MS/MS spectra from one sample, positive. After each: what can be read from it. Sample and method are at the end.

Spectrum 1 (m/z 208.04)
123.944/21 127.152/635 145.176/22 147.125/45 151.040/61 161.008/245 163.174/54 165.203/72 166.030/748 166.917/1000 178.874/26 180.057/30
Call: Reads as inorganic or metal-containing ion. A better scan would help confirm this. (p = 0.75). tR 19.4 min.

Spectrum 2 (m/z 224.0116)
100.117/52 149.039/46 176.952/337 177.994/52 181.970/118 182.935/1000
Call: Reads as inorganic or metal-containing ion. (p = 0.65). tR 19.4 min.

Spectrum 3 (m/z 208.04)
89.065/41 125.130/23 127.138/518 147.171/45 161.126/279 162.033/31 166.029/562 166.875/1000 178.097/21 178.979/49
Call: Reads as inorganic or metal-containing ion. A better scan would help confirm this. (p = 0.74). tR 19.4 min.

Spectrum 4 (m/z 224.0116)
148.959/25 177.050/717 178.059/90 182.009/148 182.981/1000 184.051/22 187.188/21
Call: Reads as inorganic or metal-containing ion. A better scan would help confirm this. (p = 0.78). tR 19.4 min.

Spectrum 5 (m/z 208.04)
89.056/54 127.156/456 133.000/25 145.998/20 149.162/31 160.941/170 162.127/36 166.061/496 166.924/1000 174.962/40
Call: Reads as inorganic or metal-containing ion. A better scan would help confirm this. (p = 0.74). tR 19.4 min.

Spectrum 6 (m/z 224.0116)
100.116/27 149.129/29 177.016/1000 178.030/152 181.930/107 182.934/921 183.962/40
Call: Reads as inorganic or metal-containing ion. A better scan would help confirm this. (p = 0.78). tR 19.4 min.

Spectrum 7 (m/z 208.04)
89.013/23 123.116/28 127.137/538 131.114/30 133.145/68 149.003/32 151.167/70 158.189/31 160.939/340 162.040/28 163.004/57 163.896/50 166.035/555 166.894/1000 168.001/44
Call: Reads as inorganic or metal-containing ion. A better scan would help confirm this. (p = 0.78). tR 19.4 min.

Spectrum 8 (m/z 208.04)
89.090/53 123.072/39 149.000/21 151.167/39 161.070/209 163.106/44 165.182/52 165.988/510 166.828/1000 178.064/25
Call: Reads as inorganic or metal-containing ion. A better scan would help confirm this. (p = 0.76). tR 19.5 min.

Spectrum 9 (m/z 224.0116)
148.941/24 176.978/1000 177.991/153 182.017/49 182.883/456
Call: Reads as inorganic or metal-containing ion. (p = 0.65). tR 19.5 min.

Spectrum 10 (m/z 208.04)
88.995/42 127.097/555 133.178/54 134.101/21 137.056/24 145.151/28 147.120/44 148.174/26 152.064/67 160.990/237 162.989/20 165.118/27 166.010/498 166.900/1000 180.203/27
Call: Reads as inorganic or metal-containing ion. A better scan would help confirm this. (p = 0.78). tR 19.5 min.

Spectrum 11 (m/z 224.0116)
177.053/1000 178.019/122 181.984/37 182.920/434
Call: Reads as inorganic or metal-containing ion. A better scan would help confirm this. (p = 0.77). tR 19.5 min.

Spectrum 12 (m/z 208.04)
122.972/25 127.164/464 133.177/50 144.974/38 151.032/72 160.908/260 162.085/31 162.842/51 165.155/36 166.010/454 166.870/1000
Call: Reads as inorganic or metal-containing ion. A better scan would help confirm this. (p = 0.78). tR 19.5 min.

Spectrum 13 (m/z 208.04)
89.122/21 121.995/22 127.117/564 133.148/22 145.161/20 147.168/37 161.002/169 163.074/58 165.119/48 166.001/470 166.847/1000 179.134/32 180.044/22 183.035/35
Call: Reads as inorganic or metal-containing ion. A better scan would help confirm this. (p = 0.74). tR 19.5 min.

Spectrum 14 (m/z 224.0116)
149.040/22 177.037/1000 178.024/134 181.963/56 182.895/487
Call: Reads as inorganic or metal-containing ion. A better scan would help confirm this. (p = 0.78). tR 19.5 min.

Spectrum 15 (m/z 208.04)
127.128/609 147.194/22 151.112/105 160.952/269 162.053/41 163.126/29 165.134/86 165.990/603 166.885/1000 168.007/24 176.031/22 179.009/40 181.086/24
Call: Reads as inorganic or metal-containing ion. A better scan would help confirm this. (p = 0.78). tR 19.5 min.

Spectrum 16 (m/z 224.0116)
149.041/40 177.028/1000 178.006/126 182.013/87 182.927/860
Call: Reads as inorganic or metal-containing ion. A better scan would help confirm this. (p = 0.78). tR 19.5 min.

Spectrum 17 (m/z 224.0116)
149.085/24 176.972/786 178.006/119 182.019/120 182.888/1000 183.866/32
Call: Reads as inorganic or metal-containing ion. A better scan would help confirm this. (p = 0.78). tR 19.6 min.

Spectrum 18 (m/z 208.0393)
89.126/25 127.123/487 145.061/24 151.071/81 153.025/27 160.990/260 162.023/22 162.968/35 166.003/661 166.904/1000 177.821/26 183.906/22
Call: Reads as inorganic or metal-containing ion. A better scan would help confirm this. (p = 0.78). tR 19.6 min.

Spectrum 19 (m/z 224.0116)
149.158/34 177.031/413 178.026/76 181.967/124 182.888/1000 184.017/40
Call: Reads as inorganic or metal-containing ion. (p = 0.80). tR 19.6 min.

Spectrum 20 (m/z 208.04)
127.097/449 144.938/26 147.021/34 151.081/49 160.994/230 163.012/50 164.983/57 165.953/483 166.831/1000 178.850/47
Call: Reads as inorganic or metal-containing ion. A better scan would help confirm this. (p = 0.78). tR 19.6 min.

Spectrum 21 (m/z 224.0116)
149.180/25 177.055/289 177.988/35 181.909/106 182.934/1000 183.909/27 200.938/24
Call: Reads as inorganic or metal-containing ion. A better scan would help confirm this. (p = 0.78). tR 19.6 min.

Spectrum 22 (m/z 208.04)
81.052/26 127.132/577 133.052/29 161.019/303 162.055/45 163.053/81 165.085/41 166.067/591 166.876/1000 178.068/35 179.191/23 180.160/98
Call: Reads as inorganic or metal-containing ion. A better scan would help confirm this. (p = 0.74). tR 19.6 min.

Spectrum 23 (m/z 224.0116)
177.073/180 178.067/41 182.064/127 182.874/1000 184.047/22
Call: Reads as inorganic or metal-containing ion. A better scan would help confirm this. (p = 0.73). tR 19.6 min.

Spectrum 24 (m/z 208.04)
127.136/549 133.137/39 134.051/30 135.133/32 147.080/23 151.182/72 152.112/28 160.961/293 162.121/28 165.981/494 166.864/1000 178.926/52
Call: Reads as inorganic or metal-containing ion. A better scan would help confirm this. (p = 0.76). tR 19.6 min.

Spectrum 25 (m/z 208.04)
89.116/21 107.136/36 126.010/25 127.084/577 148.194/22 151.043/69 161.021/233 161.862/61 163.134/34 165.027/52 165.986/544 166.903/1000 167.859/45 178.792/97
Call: Reads as inorganic or metal-containing ion. A better scan would help confirm this. (p = 0.74). tR 19.7 min.

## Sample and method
Organism or sample type: Thalassiosira pseudonana
Mass spectrometer: Thermo Scientific LTQ FT Ultra
Method: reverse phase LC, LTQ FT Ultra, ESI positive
Extract: 90:10 water:acetonitrile
Study: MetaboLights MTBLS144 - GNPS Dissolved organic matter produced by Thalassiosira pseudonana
